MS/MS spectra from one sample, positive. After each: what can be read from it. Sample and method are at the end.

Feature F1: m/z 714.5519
* (233.226,0.038)
* (245.229,0.050)
* (250.253,0.102) C17H32N+
* (262.253,1.000) C18H32N+
* (263.257,0.210)
* (264.261,0.021)
* (272.261,0.076)
* (280.265,0.123) C18H34NO+
* (281.267,0.026)
* (504.477,0.071) C33H62NO2+
* (516.479,0.299) C34H62NO2+ (C6H14O7 lost)
* (517.481,0.111)
* (518.492,0.059)
* (519.495,0.025)
* (534.489,0.208) C34H64NO3+ (C6H12O6 lost)
* (535.491,0.098)
* (696.542,0.075) C40H74NO8+ (H2O lost)
* (697.546,0.043)
Which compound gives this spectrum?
A weak lead: HexCer 34:2;O3, C40H75NO9, [M+H]+. Estimated probability 0.53. Elutes at 9.9 min.

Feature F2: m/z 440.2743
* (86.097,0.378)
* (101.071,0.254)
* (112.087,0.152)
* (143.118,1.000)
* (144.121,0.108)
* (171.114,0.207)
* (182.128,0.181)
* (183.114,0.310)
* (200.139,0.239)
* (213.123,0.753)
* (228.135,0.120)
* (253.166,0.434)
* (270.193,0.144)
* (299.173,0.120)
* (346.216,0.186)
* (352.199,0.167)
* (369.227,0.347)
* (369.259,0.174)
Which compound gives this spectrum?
Small ions: 171.114 C8H15N2O2+, 112.087 C5H10N3+, 101.071 C4H9N2O+, 86.097 C5H12N+. Elutes at 3.8 min.

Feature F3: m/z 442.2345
* (86.097,0.034)
* (103.055,0.033)
* (120.082,0.621) C8H10N+
* (121.085,0.065)
* (132.102,0.039)
* (136.076,1.000) C8H10NO+
* (137.079,0.091)
* (236.152,0.023)
* (275.152,0.019)
* (283.148,0.144)
* (295.167,0.033)
* (310.673,0.043)
* (311.177,0.023)
* (355.675,0.020)
* (384.184,0.036)
* (384.686,0.033)
Identity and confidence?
Ion C24H32N3O5+, likely [M+H]+ of C24H31N3O5; structure open. Class: Carboxylic acids and derivatives. Estimated probability 0.97. Elutes at 4.1 min.
Candidates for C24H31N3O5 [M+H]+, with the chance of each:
- Tyr-Phe-Leu, CC(C)CC(NC(=O)C(Cc1ccccc1)NC(=O)C(N)Cc1ccc(O)cc1)C(=O)O 0.09
- Phe-Tyr-Leu, CC(C)CC(NC(=O)C(Cc1ccc(O)cc1)NC(=O)C(N)Cc1ccccc1)C(=O)O 0.08
- Phe-Tyr-Ile, CCC(C)C(NC(=O)C(Cc1ccc(O)cc1)NC(=O)C(N)Cc1ccccc1)C(=O)O 0.06
- Tyr-Phe-Ile, CCC(C)C(NC(=O)C(Cc1ccccc1)NC(=O)C(N)Cc1ccc(O)cc1)C(=O)O 0.04
- something else 0.73

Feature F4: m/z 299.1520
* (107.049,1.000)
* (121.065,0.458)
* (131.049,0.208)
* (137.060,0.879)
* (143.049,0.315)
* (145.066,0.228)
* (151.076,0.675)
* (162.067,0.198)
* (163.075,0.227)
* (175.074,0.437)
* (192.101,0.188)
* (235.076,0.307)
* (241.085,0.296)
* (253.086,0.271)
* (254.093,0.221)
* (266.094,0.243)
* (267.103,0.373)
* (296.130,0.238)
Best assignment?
Candidate ion formulas, none certain: C16H19N4O2+, score 0.12. Elutes at 3.5 min.

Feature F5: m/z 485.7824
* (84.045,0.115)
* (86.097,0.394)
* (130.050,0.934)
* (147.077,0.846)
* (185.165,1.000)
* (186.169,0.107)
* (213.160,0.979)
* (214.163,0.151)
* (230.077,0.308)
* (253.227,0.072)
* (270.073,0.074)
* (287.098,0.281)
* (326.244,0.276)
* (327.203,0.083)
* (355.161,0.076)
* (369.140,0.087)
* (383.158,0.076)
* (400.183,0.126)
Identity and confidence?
Small ions: 147.077 C5H11N2O3+, 130.050 C5H8NO3+, 86.097 C5H12N+, 84.045 C4H6NO+. Elutes at 4.0 min.

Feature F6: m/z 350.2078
* (86.097,0.490) C5H12N+
* (87.101,0.058)
* (120.082,0.639) C8H10N+
* (121.086,0.042)
* (149.062,0.047)
* (157.134,0.398) C8H17N2O+ (C10H11NO3 lost)
* (166.086,1.000) C9H12NO2+ (C9H16N2O2 lost)
* (167.086,0.041) C13H11+ (C5H17N3O4 lost)
* (185.126,0.114)
* (191.117,0.088)
* (237.124,0.196) C12H17N2O3+ (C6H11NO lost)
* (287.205,0.111)
What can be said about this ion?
Likely Ile-Ala-Phe, CCC(C)C(N)C(=O)NC(C)C(=O)NC(Cc1ccccc1)C(=O)O or a close isomer (C18H27N3O4, [M+H]+). Estimated probability 0.71. Elutes at 3.7 min.
Candidates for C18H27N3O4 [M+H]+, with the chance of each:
- Ile-Ala-Phe, CCC(C)C(N)C(=O)NC(C)C(=O)NC(Cc1ccccc1)C(=O)O 0.71
- Leu-Ala-Phe, CC(C)CC(N)C(=O)NC(C)C(=O)NC(Cc1ccccc1)C(=O)O 0.06
- something else 0.23

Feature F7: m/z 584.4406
* (86.096,0.211) C5H12N+
* (135.006,0.028)
* (199.182,0.632)
* (200.184,0.062)
* (227.176,1.000) C12H23N2O2+
* (228.178,0.128)
* (229.184,0.037)
* (245.186,0.228) C12H25N2O3+
* (246.192,0.030)
* (340.261,0.366) C18H34N3O3+
* (341.263,0.066)
* (358.269,0.048)
* (453.346,0.042) C24H45N4O4+ (C6H13NO2 lost)
* (584.442,0.039) C30H58N5O6+ (precursor)
Identity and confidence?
[M+H]+ of C30H57N5O6; a weak lead is CC(C)CC(N)C(=O)NC(CC(C)C)C(=O)NC(CC(C)C)C(=O)NC(CC(C)C)C(=O)NC(CC(C)C)C(=O)O or something close to it. Estimated probability 0.51. Elutes at 5.1 min.
Candidates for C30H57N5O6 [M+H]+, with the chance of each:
- CC(C)CC(N)C(=O)NC(CC(C)C)C(=O)NC(CC(C)C)C(=O)NC(CC(C)C)C(=O)NC(CC(C)C)C(=O)O 0.24
- something else 0.76

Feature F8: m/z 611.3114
* (175.077,0.019)
* (176.106,0.028)
* (192.102,0.716) C11H14NO2+
* (193.106,0.094)
* (266.129,0.029)
* (306.159,0.033)
* (419.210,0.033)
* (447.204,0.033)
* (460.213,0.018)
* (475.222,0.184)
* (476.226,0.053)
* (489.237,0.029)
* (490.248,0.030)
* (568.269,0.085)
* (569.276,0.034)
* (580.268,0.083)
* (581.271,0.039)
* (611.311,1.000) C37H43N2O6+ (precursor)
What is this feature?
Ion C37H43N2O6+, likely [M+H]+ of C37H42N2O6; structure open. Class: Isoquinolines and derivatives. Estimated probability 0.99. Elutes at 3.7 min.
Candidates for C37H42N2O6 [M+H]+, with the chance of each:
- Isoliensinine, COc1ccc(CC2c3cc(Oc4cc(CC5c6cc(O)c(OC)cc6CCN5C)ccc4O)c(OC)cc3CCN2C)cc1 0.27
- COc1ccc(CC2c3cc(Oc4ccc(CC5c6cc(O)c(OC)cc6CCN5C)cc4O)c(OC)cc3CCN2C)cc1 (in silico) 0.06
- something else 0.67

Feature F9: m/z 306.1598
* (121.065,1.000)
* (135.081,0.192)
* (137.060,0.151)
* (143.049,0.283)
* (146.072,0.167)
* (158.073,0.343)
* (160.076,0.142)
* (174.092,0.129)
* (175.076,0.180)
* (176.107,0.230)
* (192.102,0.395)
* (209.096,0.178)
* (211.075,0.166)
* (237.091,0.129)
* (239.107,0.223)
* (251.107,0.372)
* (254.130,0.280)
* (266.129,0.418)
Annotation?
Probably not a sample metabolite as such: calcium adduct ion, CaC13H27N2O2Na+. Estimated probability 0.59. Elutes at 3.7 min.

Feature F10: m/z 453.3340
* (187.037,1.000) C9H8NaO3+
* (188.038,0.172)
* (205.046,0.102)
* (453.337,0.134) C28H46NaO3+ (precursor)
What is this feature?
Tentative composition C28H46NaO3+. Estimated probability 0.58. Elutes at 10.7 min.
Candidates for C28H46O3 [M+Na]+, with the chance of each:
- Cc1c(O)cc2c(c1C=O)OC(C)(CCCC(C)CCCC(C)CCCC(C)C)CC2 0.11
- Cc1cc(O)c(C=O)c2c1OC(C)(CCCC(C)CCCC(C)CCCC(C)C)CC2 0.10
- CC(=O)c1c(O)ccc2c1OC(C)(CCCC(C)CCCC(C)CCCC(C)C)CC2 0.06
- CC(=O)c1cc2c(cc1O)OC(C)(CCCC(C)CCCC(C)CCCC(C)C)CC2 0.04
- something else 0.69

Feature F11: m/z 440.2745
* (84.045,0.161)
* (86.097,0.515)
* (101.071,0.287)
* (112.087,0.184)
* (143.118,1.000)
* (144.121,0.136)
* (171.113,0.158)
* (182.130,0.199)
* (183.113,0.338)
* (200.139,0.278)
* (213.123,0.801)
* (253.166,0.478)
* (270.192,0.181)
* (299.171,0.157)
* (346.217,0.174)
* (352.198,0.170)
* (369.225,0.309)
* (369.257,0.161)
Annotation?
Small ions: 143.118 C7H15N2O+, 112.087 C5H10N3+, 101.071 C4H9N2O+, 86.097 C5H12N+, 84.045 C4H6NO+. Elutes at 3.8 min.

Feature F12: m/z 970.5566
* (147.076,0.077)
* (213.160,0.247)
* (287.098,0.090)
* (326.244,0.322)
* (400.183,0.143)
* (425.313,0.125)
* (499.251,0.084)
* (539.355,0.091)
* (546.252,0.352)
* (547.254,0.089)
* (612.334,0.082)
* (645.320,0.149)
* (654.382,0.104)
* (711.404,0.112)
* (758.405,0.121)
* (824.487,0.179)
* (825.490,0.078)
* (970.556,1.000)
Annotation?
Small ions: 147.076 C5H11N2O3+. Elutes at 4.0 min.

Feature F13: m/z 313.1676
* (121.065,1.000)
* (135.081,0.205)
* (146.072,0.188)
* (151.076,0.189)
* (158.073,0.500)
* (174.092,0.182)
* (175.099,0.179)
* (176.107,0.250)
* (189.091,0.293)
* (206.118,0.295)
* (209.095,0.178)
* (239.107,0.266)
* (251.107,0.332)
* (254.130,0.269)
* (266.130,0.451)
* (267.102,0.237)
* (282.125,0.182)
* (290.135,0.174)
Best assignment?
Mass differences fit CH5N to 282.125. Small ions: 121.065 C8H9O+. Candidate ion formulas, none certain: C17H21N4O2+, score 0.15. Elutes at 3.9 min.

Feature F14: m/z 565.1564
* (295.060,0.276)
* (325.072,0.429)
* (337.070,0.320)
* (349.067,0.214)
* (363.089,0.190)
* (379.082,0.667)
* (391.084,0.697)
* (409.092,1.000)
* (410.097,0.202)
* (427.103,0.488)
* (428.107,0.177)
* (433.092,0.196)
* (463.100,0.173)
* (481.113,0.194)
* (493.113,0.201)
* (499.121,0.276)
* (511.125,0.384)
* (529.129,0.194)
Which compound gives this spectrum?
Ion formula C26H29O14+; adduct and structure open. A better scan would help confirm this. Elutes at 3.6 min.

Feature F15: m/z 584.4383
* (86.098,0.180) C5H12N+
* (199.181,0.719) C11H23N2O+
* (200.182,0.147)
* (227.176,1.000) C12H23N2O2+
* (228.180,0.171)
* (245.187,0.170) C12H25N2O3+
* (246.189,0.060)
* (267.243,0.035)
* (340.262,0.410)
* (341.266,0.073)
* (425.350,0.033)
* (453.341,0.042)
Identity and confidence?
[M+H]+ of C30H57N5O6; a weak lead is CC(C)CC(N)C(=O)NC(CC(C)C)C(=O)NC(CC(C)C)C(=O)NC(CC(C)C)C(=O)NC(CC(C)C)C(=O)O or something close to it. Estimated probability 0.51. Elutes at 5.2 min.
Candidates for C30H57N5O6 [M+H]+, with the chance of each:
- CC(C)CC(N)C(=O)NC(CC(C)C)C(=O)NC(CC(C)C)C(=O)NC(CC(C)C)C(=O)NC(CC(C)C)C(=O)O 0.24
- something else 0.76

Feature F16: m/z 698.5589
* (148.999,0.029)
* (250.251,0.045)
* (251.257,0.025)
* (256.259,0.035)
* (262.253,1.000) C18H32N+
* (263.256,0.190)
* (264.258,0.025)
* (280.263,0.115)
* (282.277,0.024)
* (365.104,0.028)
* (488.472,0.026)
* (500.476,0.070)
* (518.494,0.167) C34H64NO2+ (C6H12O6 lost)
* (519.495,0.029)
* (575.510,0.027)
* (577.522,0.029)
* (680.546,0.085) C40H74NO7+ (H2O lost)
* (681.552,0.029)
Which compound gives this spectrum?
A weak lead: HexCer 34:2;O2, C40H75NO8, [M+H]+. A better scan would help confirm this. Estimated probability 0.53. Elutes at 10.2 min.

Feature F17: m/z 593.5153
* (97.099,0.039)
* (107.089,0.029)
* (109.100,0.066)
* (123.119,0.058)
* (149.130,0.043)
* (161.136,0.029)
* (163.149,0.035)
* (239.238,0.037)
* (245.227,0.074) C18H29+
* (257.247,0.063) C16H33O2+
* (263.236,0.103)
* (313.275,1.000) C19H37O3+
* (314.276,0.207)
* (337.275,0.642) C21H37O3+
* (338.274,0.172)
* (339.291,0.027)
* (575.502,0.233)
* (576.507,0.081)
Best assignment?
Ion C37H69O5+, likely [M+H]+ of C37H68O5; structure open. A better scan would help confirm this. Estimated probability 0.76. Elutes at 10.6 min.

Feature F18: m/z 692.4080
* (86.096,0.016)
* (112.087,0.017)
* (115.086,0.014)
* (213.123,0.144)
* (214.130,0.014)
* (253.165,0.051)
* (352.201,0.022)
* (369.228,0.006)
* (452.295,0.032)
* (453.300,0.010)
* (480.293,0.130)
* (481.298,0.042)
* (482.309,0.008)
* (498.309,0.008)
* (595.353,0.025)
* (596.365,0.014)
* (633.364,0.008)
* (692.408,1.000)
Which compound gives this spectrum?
Tentative composition C30H62NO16+. A better scan would help confirm this. Elutes at 3.8 min.

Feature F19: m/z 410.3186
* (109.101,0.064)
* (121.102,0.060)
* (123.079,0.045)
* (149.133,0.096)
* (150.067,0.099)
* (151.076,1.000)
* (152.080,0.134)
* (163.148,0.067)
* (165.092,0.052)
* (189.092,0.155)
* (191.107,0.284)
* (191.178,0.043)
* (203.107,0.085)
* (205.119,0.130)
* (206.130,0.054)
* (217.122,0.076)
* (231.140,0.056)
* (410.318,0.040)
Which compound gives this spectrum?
Small ions: 163.148 C12H19+, 149.133 C11H17+, 121.102 C9H13+, 109.101 C8H13+. Candidate ion formulas, none certain: C24H45NO2P+, score 0.11. Elutes at 9.9 min.

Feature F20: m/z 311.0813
* (92.051,0.143)
* (108.044,0.428) C6H6NO+
* (110.058,0.040)
* (121.065,0.062) C8H9O+ (C4H6N4O3S lost)
* (125.060,0.037)
* (127.050,0.056) C5H7N2O2+ (C7H8N2O2S lost)
* (141.055,0.055) C7H9O3+ (C5H6N4OS lost)
* (154.062,0.117) C6H8N3O2+ (*Nc1cc(OC)nc(OC)n1)
* (155.067,0.111)
* (156.012,0.348) C6H6NO2S+ (*S(=O)(=O)c1ccc(N)cc1)
* (156.077,1.000) C6H10N3O2+ (*Nc1cc(OC)nc(OC)n1)
* (157.076,0.036)
* (173.054,0.051)
* (175.098,0.042) C9H11N4+ (C3H4O4S lost)
* (230.080,0.102) C11H10N4O2+•
* (245.104,0.110) C12H13N4O2+ (H2O2S lost)
* (311.081,0.176) C12H15N4O4S+ (precursor)
What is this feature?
Likely Sulfadimethoxine, COc1cc(NS(=O)(=O)c2ccc(N)cc2)nc(OC)n1 (C12H14N4O4S, [M+H]+). Class: Benzene and substituted derivatives. Estimated probability 0.78. Elutes at 4.4 min.
Candidates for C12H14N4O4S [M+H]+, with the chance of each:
- Sulfadimethoxine, COc1cc(NS(=O)(=O)c2ccc(N)cc2)nc(OC)n1 0.78
- sulphamoprine, COc1cc(OC)nc(NS(=O)(=O)c2ccc(N)cc2)n1 0.09
- Sulfadoxine, COc1ncnc(NS(=O)(=O)c2ccc(N)cc2)c1OC 0.05
- something else 0.08

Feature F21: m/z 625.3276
* (176.108,0.044) C11H14NO+
* (206.118,0.627) C12H16NO2+
* (207.121,0.082)
* (313.168,0.171) C19H23NO3+•
* (313.671,0.071)
* (461.220,0.048)
* (489.239,0.156) C29H33N2O5+ (C9H12O lost)
* (490.243,0.046)
* (503.254,0.038) C30H35N2O5+ (C8H10O lost)
* (540.007,0.060)
* (582.285,0.125) C36H40NO6+ (C2H5N lost)
* (583.288,0.048)
* (594.285,0.115) C37H40NO6+ (CH5N lost)
* (595.289,0.041)
* (622.028,0.455)
* (623.031,0.120)
* (623.313,0.042)
* (625.327,1.000) C38H45N2O6+ (precursor)
What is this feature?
Ion C38H45N2O6+, likely [M+H]+ of C38H44N2O6; structure open. Class: Isoquinolines and derivatives. Estimated probability 1.00. Elutes at 3.9 min.
Candidates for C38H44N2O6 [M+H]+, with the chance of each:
- Neferine, COc1ccc(CC2c3cc(Oc4cc(CC5c6cc(OC)c(OC)cc6CCN5C)ccc4O)c(OC)cc3CCN2C)cc1 0.10
- COc1ccc(CC2c3cc(Oc4ccc(CC5c6cc(OC)c(OC)cc6CCN5C)cc4O)c(OC)cc3CCN2C)cc1 0.03
- something else 0.87

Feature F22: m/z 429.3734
* (135.076,0.057)
* (137.094,0.062)
* (139.074,0.058)
* (149.097,0.120) C10H13O+
* (163.113,0.273) C11H15O+
* (165.090,1.000)
* (166.094,0.130)
* (173.096,0.063) C12H13O+
* (177.091,0.186) C11H13O2+
* (191.108,0.219) C12H15O2+
* (192.109,0.058)
* (201.123,0.054)
* (203.054,0.074)
* (205.122,0.252) C13H17O2+
* (219.138,0.156) C14H19O2+
* (247.168,0.055)
* (317.246,0.052)
* (429.373,0.200) C29H49O2+ (precursor)
What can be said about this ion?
Ion formula C29H49O2+; adduct and structure open. A better scan would help confirm this. Estimated probability 0.94. Elutes at 10.5 min.

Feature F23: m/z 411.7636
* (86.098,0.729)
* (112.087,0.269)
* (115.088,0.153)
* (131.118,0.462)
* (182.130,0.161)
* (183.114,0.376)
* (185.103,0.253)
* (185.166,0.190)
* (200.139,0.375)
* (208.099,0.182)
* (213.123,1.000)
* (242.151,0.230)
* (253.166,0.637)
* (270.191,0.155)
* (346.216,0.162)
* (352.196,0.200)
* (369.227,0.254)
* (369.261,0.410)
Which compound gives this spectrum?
Small ions: 112.087 C5H10N3+. Elutes at 3.7 min.

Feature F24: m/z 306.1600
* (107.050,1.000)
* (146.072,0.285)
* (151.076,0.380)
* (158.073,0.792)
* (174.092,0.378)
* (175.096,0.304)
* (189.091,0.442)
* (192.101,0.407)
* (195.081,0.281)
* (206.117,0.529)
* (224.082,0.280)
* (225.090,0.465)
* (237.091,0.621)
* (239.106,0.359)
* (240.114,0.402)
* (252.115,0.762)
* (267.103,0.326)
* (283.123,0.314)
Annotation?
Probably not a sample metabolite as such: calcium adduct ion, CaC13H27N2O2Na+. Estimated probability 0.56. Elutes at 3.5 min.

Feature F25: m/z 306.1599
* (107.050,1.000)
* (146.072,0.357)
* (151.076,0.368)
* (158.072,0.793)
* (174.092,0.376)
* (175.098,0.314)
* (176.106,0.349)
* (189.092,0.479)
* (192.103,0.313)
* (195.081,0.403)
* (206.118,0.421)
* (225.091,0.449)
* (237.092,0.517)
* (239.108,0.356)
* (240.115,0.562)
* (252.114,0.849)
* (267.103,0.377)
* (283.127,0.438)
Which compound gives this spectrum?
Probably not a sample metabolite as such: calcium adduct ion, CaC13H27N2O2Na+. Estimated probability 0.56. Elutes at 3.5 min.

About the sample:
Source given for the study: food metagenome
Mass spectrometer: maXis
Sample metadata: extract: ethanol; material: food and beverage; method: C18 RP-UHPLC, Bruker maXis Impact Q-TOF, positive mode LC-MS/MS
Data set: Global Foodomics dataset 3500
Tags: food
